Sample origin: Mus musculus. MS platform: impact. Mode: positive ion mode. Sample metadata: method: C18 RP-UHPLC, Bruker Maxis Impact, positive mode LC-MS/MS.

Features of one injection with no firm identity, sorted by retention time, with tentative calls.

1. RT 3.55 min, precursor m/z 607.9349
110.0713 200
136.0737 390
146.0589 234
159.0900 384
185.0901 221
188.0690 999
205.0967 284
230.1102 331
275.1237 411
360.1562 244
Unassigned.

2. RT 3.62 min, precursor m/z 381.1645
91.0537 132 C7H7+
119.0476 158 C8H7O+
136.0744 999 C8H10NO+
137.0754 81
147.0435 58 C9H7O2+
233.1029 65
299.1376 153 C17H19N2O3+ (loss of CH6O4)
313.1374 106 C14H21N2O6+ (loss of C4H4O)
321.1483 160
363.6628 76
Tentative composition C18H25N2O7+.

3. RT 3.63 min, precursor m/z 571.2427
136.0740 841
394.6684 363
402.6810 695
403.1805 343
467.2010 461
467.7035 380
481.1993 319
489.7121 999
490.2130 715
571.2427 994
Unknown.

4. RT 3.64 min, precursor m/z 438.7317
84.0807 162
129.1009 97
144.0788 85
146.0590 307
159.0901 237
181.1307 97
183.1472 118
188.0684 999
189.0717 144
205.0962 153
By mass alone: 84.0807 C5H10N+.

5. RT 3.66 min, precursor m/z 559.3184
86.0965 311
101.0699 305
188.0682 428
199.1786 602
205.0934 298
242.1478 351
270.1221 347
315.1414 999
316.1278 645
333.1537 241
By mass alone: 101.0699 C4H9N2O+, 86.0965 C5H12N+.

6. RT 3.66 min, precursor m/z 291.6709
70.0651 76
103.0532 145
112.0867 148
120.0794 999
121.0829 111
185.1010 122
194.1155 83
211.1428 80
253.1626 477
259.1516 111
By mass alone: 70.0651 C4H8N+.

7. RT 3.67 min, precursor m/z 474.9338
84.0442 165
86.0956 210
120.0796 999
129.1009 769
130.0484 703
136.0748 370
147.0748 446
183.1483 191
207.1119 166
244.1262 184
By mass alone: 86.0956 C5H12N+, 84.0442 C4H6NO+.

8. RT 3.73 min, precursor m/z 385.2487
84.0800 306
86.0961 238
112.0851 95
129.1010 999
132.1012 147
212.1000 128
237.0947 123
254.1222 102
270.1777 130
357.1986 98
By mass alone: 86.0961 C5H12N+, 84.0800 C5H10N+.

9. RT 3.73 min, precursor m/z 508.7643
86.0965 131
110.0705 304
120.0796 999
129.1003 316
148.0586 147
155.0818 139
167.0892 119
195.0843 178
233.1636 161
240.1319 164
By mass alone: 86.0965 C5H12N+.

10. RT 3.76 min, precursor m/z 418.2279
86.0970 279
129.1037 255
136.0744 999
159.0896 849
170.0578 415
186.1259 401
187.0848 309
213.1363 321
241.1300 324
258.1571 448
By mass alone: 86.0970 C5H12N+.

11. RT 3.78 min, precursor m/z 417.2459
129.1009 266 C6H13N2O+
130.0626 303
132.0798 232 C9H10N+
136.0741 376 C8H10NO+
159.0899 999 C10H11N2+
170.0577 425
186.1265 299 C13H16N+
187.0841 250 C11H11N2O+
241.1315 266 C15H17N2O+ (loss of C7H16N2O3)
258.1570 388 C15H20N3O+ (loss of C7H13NO3)
[M+H]+ of C22H32N4O4; a weak lead is CC(C)CC(NC(=O)C(NC(=O)C(N)Cc1c[nH]c2ccccc12)C(C)C)C(=O)O or something close to it. A better scan would help confirm this.
Candidates for C22H32N4O4 [M+H]+, with the chance of each: CC(C)CC(NC(=O)C(NC(=O)C(N)Cc1c[nH]c2ccccc12)C(C)C)C(=O)O: 19%; CCC(C)C(NC(=O)C(NC(=O)C(N)Cc1c[nH]c2ccccc12)C(C)C)C(=O)O: 5%; none of these: 76%

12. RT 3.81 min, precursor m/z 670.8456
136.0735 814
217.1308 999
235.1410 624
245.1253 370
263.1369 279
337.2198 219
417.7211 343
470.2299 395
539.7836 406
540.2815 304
No confident match or formula.

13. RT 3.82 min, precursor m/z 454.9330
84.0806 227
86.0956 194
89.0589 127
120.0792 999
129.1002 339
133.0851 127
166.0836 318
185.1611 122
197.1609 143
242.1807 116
By mass alone: 89.0589 C4H9O2+, 86.0956 C5H12N+, 84.0806 C5H10N+.

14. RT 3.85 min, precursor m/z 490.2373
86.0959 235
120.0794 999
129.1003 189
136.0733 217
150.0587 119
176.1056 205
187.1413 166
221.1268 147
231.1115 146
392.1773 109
By mass alone: 86.0959 C5H12N+.

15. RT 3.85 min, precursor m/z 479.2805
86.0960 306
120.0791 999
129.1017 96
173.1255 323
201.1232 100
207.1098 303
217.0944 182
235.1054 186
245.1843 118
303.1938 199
By mass alone: 86.0960 C5H12N+.
